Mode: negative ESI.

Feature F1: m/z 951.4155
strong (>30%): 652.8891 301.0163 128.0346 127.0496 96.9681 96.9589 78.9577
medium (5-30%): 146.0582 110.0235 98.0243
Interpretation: No annotation.

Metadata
Organism listed for the study: Rattus norvegicus
Acquired on: Thermo Q Exactive HF-X Orbitrap
Method: negative ion mode, reversed phase HSS T3
Sample: chromatography: Reversed phase; ACQUITY UPLC HSS T3 (100 x 2.1mm,1.8um); material: Rat H9C2 cell line
Study: The metabolic effects of succinylation and desuccinylation of HADHB at lysine 292
Accession: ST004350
